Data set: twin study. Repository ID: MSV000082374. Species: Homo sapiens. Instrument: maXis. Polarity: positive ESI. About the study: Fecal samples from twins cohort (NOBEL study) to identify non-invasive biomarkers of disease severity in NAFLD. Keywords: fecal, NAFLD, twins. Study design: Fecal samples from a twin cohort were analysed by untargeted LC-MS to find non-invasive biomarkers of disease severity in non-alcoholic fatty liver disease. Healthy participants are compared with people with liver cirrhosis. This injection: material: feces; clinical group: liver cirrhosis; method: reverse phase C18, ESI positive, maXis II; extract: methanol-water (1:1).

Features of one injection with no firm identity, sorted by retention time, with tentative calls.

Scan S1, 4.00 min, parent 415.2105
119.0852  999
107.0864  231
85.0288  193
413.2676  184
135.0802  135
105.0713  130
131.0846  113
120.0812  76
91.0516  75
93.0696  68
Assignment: C24H31O6+; most likely C24H30O6 as [M+H]+. No structure assigned.

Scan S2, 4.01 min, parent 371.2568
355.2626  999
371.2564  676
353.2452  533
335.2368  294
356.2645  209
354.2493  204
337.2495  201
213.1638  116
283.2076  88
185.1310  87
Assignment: Composition C24H35O3+; not identified further.

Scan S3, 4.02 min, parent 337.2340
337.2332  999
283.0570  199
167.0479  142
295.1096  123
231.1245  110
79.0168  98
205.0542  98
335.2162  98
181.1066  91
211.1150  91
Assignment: Composition C18H34NaO4+; not identified further. This ion alone may not settle the call.

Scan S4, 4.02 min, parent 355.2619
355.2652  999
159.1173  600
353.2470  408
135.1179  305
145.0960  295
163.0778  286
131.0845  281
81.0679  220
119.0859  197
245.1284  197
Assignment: Low-mass fragments fit 145.0960 C6H13N2O2+, 131.0845 C10H11+, 119.0859 C9H11+.

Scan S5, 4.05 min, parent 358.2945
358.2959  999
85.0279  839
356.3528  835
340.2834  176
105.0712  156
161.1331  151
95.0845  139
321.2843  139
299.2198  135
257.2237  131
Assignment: Composition C20H40NO4+; not identified further.

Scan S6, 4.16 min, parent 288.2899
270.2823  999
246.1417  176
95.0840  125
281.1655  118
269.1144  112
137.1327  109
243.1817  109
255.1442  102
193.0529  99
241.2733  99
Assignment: Ion formula probably C17H38NO2+.

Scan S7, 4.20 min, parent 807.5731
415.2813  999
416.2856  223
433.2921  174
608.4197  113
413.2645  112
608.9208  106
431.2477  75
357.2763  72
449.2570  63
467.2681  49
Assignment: Composition C48H80NaO8+; not identified further. This scan alone may not settle the call.

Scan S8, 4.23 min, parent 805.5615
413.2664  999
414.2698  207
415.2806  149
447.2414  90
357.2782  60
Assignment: C48H78NaO8+; most likely C48H78O8 as [M+Na]+. No structure assigned. This ion alone may not settle the call.

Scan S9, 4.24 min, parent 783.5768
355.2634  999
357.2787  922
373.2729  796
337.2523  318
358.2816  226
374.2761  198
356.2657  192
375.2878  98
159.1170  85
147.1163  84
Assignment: Tentatively CC(CCC(=O)O)C1CCC2C3C(O)CC4CC(OC(=O)CCC(C)C5CCC6C7C(O)CC8CC(O)CCC8(C)C7CC(O)C56C)CCC4(C)C3CCC12C or a related isomer (C48H78O8, [M+H]+).
Ranked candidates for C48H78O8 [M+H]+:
- CC(CCC(=O)O)C1CCC2C3C(O)CC4CC(OC(=O)CCC(C)C5CCC6C7C(O)CC8CC(O)CCC8(C)C7CC(O)C56C)CCC4(C)C3CCC12C, p=38%
- CC(CCC(=O)OC1CCC2(C)C(C1)CC(O)C1C2CC(O)C2(C)C(C(C)CCC(=O)O)CCC12)C1CCC2C3CCC4CC(O)CCC4(C)C3CC(O)C12C, p=10%
- CC(CCC(=O)OC1CCC2(C)C(C1)CC(O)C1C2CC(O)C2(C)C(C(C)CCC(=O)O)CCC12)C1CCC2C3C(O)CC4CC(O)CCC4(C)C3CCC12C, p=7%
- not listed, p=45%

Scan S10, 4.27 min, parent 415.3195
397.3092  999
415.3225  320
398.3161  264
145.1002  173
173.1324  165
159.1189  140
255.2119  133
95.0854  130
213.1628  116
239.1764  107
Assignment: Likely trihydroxycholestanoic acid, CC(CCCC(C)C1CCC2C3C(O)CC4CC(O)CCC4(C)C3CC(O)C12C)C(=O)O or a close isomer (C27H46O5, [M+H-2H2O]+).
Ranked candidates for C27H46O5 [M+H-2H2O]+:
- trihydroxycholestanoic acid, CC(CCCC(C)C1CCC2C3C(O)CC4CC(O)CCC4(C)C3CC(O)C12C)C(=O)O, p=21%
- CC(CCCC(C)C1CC(O)C2C3C(O)CC4CC(O)CCC4(C)C3CCC12C)C(=O)O, p=4%
- CCC1C(O)C2C(CC(O)C3(C)C(C(C)CC(C)C(=O)O)CCC23)C2(C)CCC(O)CC12, p=3%
- not listed, p=72%

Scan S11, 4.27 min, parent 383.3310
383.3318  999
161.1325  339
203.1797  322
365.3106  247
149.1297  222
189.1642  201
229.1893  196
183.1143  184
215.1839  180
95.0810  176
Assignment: Ion formula probably C27H43O+.

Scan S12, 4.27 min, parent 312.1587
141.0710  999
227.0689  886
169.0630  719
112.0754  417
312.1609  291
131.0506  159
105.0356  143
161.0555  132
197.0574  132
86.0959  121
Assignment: Composition C19H22NO3+; not identified further. This scan alone may not settle the call.

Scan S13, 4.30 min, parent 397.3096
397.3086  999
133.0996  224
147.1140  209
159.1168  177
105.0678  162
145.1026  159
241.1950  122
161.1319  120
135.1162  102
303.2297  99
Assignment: Composition C27H41O2+; not identified further.

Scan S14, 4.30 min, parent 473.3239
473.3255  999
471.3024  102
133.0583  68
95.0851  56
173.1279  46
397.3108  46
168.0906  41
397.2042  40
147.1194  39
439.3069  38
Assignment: Low-mass fragments fit 95.0851 C7H11+.

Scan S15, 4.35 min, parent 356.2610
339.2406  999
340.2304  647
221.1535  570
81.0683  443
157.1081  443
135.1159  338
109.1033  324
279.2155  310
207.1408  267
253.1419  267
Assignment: Ion formula probably C20H38NO2S+. This scan alone may not settle the call. Much of the strong signal is not assigned to this ion.

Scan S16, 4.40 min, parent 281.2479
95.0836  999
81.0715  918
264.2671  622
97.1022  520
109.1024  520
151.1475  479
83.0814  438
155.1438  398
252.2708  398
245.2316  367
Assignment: Ion formula probably C18H33O2+. Much of the strong signal is not assigned to this ion.

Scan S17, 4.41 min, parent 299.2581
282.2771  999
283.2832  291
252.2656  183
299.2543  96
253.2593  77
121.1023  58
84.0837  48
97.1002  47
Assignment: Ion formula probably C18H35O3+. Much of the strong signal is not assigned to this ion.

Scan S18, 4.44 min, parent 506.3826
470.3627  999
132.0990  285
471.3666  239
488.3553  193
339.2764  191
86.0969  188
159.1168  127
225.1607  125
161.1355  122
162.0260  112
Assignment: C30H52NO5+; most likely C30H51NO5 as [M+H]+. No structure assigned.
Ranked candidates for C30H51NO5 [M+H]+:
- leucinodeoxycholic acid, CC(C)CC(NC(=O)CCC(C)C1CCC2C3CCC4CC(O)CCC4(C)C3CC(O)C12C)C(=O)O, p=12%
- Ile-CDCA, CCC(C)C(NC(=O)CCC(C)C1CCC2C3C(O)CC4CC(O)CCC4(C)C3CCC12C)C(=O)O, p=7%
- CC(C)CC(NC(=O)CCC(C)C1CCC2C3CC(O)C4CC(O)CCC4(C)C3CCC12C)C(=O)O (in silico), p=5%
- COC(=O)C(NC(=O)CCC(C)C1CCC2C3C(O)CC4CC(O)CCC4(C)C3CCC12C)C(C)C, p=4%
- not listed, p=72%

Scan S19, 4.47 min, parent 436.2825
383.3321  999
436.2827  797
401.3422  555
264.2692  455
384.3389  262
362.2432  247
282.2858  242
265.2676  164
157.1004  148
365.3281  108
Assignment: Ion formula probably C21H43NO6P+. This scan alone may not settle the call.

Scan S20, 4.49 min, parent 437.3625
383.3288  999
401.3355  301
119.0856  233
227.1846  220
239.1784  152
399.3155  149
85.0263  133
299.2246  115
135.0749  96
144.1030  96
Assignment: Ion formula probably C27H49O4+.
Ranked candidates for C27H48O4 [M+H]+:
- CC(CCC(O)C(C)(C)O)C1CCC2C3C(O)CC4CC(O)CCC4(C)C3CCC12C, p=10%
- Certonardosterol F, CC(C)C(O)CCC(C)C1CC(O)C2C3CC(O)C4CC(O)CCC4(C)C3CCC12C, p=10%
- CC(CCCC(C)(C)O)C1CCC2C3CC(O)C4(O)CC(O)CCC4(C)C3CCC12C, p=5%
- not listed, p=75%

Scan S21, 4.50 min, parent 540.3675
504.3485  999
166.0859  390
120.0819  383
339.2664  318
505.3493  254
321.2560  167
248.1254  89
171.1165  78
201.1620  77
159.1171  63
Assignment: Likely Phenylalanine conjugated chenodeoxycholic acid, CC(CCC(=O)NC(Cc1ccccc1)C(=O)O)C1CCC2C3C(O)CC4CC(O)CCC4(C)C3CCC12C or a close isomer (C33H49NO5, [M+H]+). This scan alone may not settle the call.
Ranked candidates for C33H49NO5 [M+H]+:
- Phenylalanine conjugated chenodeoxycholic acid, CC(CCC(=O)NC(Cc1ccccc1)C(=O)O)C1CCC2C3C(O)CC4CC(O)CCC4(C)C3CCC12C, p=22%
- Phe-DCA, CC(CCC(=O)NC(Cc1ccccc1)C(=O)O)C1CCC2C3CCC4CC(O)CCC4(C)C3CC(O)C12C, p=12%
- tyrosinolithocholic acid, CC(CCC(=O)NC(Cc1ccc(O)cc1)C(=O)O)C1CCC2C3CCC4CC(O)CCC4(C)C3CCC12C, p=5%
- not listed, p=61%

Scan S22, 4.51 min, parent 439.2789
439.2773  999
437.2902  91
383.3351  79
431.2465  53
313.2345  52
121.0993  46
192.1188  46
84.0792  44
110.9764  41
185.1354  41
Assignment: Composition C21H40N2NaO6+; not identified further. This ion alone may not settle the call.

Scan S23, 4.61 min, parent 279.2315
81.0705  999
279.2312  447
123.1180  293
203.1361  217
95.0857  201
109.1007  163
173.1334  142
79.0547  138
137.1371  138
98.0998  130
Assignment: Tentatively the lipid FA 18:3 (C18H30O2, [M+H]+).

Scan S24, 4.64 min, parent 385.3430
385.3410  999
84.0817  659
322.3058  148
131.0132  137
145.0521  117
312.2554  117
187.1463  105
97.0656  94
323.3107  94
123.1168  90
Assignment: Composition C22H45N2O3+; not identified further. This scan alone may not settle the call.

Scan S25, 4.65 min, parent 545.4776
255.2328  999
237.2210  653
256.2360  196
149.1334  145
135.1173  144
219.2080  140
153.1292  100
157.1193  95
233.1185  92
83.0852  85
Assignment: Composition C32H65O6+; not identified further. This scan alone may not settle the call.

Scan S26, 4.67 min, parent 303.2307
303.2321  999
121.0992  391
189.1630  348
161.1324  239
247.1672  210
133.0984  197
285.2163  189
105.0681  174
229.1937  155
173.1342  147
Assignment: Composition C20H31O2+; not identified further. This scan alone may not settle the call.

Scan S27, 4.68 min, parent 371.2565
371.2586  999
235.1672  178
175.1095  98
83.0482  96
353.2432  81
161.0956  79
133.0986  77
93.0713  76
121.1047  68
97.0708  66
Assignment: Ion formula probably C24H35O3+.

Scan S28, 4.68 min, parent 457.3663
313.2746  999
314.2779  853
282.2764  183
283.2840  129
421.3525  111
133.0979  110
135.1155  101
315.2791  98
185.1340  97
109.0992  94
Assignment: Composition C30H49O3+; not identified further. This scan alone may not settle the call. Much of the strong signal is not assigned to this ion.

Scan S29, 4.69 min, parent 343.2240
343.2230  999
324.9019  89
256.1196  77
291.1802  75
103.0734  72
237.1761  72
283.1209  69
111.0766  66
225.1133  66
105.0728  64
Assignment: Ion formula probably C20H32NaO3+. This scan alone may not settle the call.

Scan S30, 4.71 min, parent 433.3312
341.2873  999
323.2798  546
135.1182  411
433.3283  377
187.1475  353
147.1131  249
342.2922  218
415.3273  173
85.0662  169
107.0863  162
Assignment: Ion formula probably C27H45O4+.

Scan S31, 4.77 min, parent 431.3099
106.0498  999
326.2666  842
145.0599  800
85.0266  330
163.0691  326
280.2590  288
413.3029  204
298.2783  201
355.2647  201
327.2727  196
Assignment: Ion formula probably C22H43N2O6+.

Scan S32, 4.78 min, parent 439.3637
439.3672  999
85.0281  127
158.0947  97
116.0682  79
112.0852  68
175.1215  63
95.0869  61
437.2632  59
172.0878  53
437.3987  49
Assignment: Low-mass fragments fit 85.0281 C4H5O2+.

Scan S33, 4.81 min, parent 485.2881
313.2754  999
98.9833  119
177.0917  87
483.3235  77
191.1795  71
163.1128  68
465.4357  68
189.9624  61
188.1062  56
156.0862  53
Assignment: Ion formula probably C22H46O9P+. This scan alone may not settle the call.

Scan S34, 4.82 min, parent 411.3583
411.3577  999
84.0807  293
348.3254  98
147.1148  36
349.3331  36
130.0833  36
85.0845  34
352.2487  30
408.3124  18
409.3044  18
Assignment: Tentatively the lipid FA 18:1 amide of lysine (C24H46N2O3, [M+H]+).
